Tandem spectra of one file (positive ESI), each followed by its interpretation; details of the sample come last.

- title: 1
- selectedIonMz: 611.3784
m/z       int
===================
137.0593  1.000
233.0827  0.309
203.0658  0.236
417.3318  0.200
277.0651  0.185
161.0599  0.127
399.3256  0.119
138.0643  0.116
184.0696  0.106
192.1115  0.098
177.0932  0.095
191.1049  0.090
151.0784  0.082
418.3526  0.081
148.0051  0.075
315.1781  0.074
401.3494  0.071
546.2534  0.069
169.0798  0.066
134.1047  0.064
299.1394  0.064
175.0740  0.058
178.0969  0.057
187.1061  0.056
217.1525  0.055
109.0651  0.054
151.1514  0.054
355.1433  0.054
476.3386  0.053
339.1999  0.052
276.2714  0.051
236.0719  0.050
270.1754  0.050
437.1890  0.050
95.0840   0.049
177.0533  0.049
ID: Tentative composition C33H55O10+. This scan alone may not settle the call. Eluted at 381 s.

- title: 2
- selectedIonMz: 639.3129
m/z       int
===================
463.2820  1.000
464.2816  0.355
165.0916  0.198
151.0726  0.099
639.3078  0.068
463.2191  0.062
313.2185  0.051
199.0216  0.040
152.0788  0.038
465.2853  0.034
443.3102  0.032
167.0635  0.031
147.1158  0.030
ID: Losses from the precursor: C6H8O6 to 463.2820. Fragments: 199.0216 C6H8NaO6+, 165.0916 C10H13O2+, 151.0726 C7H12NaO2+. Tentative composition C34H48NaO10+. Eluted at 397 s.

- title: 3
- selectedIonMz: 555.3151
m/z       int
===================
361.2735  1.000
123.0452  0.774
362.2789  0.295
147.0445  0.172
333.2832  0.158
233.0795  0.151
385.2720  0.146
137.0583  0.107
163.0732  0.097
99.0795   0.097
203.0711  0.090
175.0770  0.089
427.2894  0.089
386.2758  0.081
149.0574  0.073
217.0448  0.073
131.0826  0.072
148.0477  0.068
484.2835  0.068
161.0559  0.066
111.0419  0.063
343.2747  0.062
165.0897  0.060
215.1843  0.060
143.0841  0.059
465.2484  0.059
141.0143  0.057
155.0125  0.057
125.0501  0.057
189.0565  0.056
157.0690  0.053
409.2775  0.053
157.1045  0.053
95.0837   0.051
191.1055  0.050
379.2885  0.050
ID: Tentative composition C29H47O10+. This scan alone may not settle the call. Eluted at 382 s.

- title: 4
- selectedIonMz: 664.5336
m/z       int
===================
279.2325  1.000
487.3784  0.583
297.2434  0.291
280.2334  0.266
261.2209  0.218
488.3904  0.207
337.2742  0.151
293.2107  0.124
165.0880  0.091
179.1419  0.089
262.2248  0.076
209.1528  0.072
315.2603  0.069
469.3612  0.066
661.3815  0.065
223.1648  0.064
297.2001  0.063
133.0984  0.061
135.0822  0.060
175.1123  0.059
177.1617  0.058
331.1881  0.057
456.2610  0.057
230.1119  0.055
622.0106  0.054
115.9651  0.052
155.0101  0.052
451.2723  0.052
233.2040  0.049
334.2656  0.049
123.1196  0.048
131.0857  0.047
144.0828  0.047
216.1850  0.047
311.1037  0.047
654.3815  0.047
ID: Tentative composition C36H74NO9+. Another ion of the same compound would help confirm this. Eluted at 371 s.

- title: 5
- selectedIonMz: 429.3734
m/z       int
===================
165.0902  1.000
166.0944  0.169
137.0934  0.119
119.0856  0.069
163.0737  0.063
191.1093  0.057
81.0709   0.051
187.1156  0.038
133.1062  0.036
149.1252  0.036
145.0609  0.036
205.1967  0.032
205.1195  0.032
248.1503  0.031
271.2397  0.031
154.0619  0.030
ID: Tentative composition C29H49O2+. This scan alone may not settle the call. Eluted at 371 s.

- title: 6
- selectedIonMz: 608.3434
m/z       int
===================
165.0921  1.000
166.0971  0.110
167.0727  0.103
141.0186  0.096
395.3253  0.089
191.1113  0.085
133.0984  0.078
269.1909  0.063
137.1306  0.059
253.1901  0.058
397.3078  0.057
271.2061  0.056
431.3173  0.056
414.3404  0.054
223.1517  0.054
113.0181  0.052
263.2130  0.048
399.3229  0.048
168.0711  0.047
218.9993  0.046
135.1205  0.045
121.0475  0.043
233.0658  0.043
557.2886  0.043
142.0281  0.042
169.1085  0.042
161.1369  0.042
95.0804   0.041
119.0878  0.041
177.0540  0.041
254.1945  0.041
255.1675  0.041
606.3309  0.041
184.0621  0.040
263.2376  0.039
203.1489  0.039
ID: Tentative composition C32H50NO10+. The call may need more than this one scan. Eluted at 370 s.

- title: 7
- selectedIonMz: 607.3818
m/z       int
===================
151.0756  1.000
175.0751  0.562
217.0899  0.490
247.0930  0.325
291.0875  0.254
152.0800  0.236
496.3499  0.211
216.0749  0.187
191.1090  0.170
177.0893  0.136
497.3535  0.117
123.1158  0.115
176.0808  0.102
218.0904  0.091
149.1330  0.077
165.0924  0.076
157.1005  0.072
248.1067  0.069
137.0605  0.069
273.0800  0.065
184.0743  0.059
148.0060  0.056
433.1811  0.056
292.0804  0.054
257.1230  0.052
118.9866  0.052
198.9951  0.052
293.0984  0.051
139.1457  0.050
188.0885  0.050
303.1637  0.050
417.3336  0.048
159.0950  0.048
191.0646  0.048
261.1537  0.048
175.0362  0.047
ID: Tentative composition C34H55O9+. This scan alone may not settle the call. Eluted at 392 s.

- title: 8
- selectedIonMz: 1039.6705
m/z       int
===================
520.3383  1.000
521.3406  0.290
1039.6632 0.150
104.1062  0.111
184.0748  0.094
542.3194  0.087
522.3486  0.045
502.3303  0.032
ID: Fragment formulas: 184.0748 C12H10NO+, 104.1062 C5H14NO+. Tentative composition C52H101N2O14P2+. Much of the strong signal is not assigned to this ion. Eluted at 387 s.

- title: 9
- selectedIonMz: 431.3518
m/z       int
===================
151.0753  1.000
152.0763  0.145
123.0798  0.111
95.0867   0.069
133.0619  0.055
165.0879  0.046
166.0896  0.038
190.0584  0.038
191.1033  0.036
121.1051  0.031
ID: Formula candidates: C28H47O3+ (35% of fragment height). If C28H47O3+: fragments: 151.0753 C9H11O2+, 123.0798 C8H11O+. Eluted at 391 s.

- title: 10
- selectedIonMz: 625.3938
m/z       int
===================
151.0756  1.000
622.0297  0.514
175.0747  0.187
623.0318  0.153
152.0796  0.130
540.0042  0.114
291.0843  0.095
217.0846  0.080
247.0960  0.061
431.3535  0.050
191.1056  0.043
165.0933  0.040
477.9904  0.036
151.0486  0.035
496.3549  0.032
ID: Peaks explained: 291.0843 C15H15O6+, 217.0846 C13H13O3+, 175.0747 C11H11O2+, 151.0756 C9H11O2+. C34H57O10+; most likely C34H56O10 as [M+H]+. No structure assigned. Eluted at 390 s.

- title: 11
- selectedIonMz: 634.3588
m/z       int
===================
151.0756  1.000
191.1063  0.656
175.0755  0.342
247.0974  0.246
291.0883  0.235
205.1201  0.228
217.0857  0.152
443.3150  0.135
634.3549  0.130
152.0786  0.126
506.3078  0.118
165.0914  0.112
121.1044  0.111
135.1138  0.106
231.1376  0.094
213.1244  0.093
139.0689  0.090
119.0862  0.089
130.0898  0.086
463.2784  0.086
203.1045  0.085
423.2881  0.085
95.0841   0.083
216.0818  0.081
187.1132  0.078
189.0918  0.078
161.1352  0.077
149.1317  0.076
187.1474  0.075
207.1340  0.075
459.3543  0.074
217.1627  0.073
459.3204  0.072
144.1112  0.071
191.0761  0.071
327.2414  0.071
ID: Fragment formulas: 217.0857 C13H13O3+, 191.1063 C12H15O2+, 175.0755 C11H11O2+, 151.0756 C9H11O2+. Tentative composition C34H52NO10+. Eluted at 396 s.

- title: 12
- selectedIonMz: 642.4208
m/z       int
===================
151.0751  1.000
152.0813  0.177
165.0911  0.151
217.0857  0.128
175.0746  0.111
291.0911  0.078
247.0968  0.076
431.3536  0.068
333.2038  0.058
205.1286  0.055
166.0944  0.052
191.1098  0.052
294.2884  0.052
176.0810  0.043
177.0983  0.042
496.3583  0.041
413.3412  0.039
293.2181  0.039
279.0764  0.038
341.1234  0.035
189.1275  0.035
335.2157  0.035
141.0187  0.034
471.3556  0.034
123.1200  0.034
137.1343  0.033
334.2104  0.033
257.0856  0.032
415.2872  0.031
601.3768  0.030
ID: Main product ions: 217.0857 C13H13O3+, 165.0911 C10H13O2+, 151.0751 C9H11O2+. C34H60NO10+; most likely C34H56O10 as [M+NH4]+. No structure assigned. Eluted at 391 s.

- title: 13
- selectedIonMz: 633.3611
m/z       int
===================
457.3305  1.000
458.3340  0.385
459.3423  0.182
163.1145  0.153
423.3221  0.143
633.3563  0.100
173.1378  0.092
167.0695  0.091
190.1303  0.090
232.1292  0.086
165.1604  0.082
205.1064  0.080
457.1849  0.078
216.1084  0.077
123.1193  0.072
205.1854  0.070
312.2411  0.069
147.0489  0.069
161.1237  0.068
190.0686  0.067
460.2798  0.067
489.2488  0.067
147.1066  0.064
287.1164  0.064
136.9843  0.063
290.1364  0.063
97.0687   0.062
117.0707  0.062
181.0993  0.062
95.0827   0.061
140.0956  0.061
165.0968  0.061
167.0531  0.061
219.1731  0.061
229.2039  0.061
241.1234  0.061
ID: Losses from the precursor: C6H8O6 to 457.3305. Tentative composition C33H54NaO10+. Eluted at 379 s.

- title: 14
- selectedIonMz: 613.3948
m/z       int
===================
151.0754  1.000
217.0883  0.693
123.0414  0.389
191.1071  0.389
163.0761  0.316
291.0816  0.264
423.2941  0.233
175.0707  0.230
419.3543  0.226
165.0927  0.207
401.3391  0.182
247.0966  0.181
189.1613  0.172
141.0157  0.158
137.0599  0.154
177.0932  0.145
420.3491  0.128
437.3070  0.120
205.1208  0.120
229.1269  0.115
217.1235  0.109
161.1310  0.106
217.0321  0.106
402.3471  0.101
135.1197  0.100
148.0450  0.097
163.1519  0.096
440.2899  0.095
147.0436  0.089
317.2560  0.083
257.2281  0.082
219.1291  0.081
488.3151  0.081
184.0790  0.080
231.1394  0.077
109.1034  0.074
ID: Low-mass fragments fit 137.0599 C8H9O2+. Eluted at 398 s.

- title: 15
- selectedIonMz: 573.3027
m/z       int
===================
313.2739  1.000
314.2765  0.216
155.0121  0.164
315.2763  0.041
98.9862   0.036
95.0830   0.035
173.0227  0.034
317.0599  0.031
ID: Tentatively the lipid LPI 16:0 (C25H49O12P, [M+H]+). This scan alone may not settle the call. Eluted at 373 s.

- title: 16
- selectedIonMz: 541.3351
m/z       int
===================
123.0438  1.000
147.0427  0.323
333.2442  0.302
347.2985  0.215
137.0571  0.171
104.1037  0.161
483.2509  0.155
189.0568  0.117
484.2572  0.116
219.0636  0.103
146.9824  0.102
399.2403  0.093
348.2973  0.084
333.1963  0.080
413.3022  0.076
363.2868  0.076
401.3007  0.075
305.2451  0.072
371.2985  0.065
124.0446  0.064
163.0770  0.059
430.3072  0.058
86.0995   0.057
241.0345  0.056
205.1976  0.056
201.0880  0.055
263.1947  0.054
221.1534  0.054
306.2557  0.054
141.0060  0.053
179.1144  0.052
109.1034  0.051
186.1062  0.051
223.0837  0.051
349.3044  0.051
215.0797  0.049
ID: Tentative composition C29H49O9+. This scan alone may not settle the call. Eluted at 393 s.

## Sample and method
Organism or sample type: Mus musculus
MS platform: maXis
Preparation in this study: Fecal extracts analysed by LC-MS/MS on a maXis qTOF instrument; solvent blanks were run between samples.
Method: maXis qTOF, LC-MS/MS
Treatment: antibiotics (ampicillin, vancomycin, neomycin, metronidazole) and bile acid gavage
Time: 48 hours
Material: feces
Project: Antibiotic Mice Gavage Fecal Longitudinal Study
